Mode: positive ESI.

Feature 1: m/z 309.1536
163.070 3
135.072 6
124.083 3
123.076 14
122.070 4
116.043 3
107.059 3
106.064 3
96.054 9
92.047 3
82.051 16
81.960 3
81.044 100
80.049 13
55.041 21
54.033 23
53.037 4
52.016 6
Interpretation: By mass alone: 54.033 C3H4N+, 52.016 C3H2N+. Formula candidates: C14H21N4O4+ (80% of fragment height). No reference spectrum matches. RT = 42 s

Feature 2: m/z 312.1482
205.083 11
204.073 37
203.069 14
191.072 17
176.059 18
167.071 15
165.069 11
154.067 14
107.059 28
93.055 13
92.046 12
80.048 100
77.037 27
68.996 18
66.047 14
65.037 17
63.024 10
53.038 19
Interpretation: Formula: undetermined. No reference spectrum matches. RT = 102 s

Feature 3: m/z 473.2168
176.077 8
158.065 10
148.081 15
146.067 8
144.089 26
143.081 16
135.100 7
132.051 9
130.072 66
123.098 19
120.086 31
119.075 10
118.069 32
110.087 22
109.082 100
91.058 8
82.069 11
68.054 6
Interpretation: By mass alone: 135.100 C6H15O3+. Formula: undetermined. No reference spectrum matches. RT = 78 s

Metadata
Organism or sample type: Antarctic bacteria
Acquired on: Agilent QTOF
Study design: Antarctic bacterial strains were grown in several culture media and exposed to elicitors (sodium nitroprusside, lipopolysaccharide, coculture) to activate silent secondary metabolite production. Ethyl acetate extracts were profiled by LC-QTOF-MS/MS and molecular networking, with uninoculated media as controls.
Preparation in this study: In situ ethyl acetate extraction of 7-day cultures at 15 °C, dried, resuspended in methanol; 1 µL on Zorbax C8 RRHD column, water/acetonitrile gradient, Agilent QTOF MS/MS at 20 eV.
Medium: M2
Data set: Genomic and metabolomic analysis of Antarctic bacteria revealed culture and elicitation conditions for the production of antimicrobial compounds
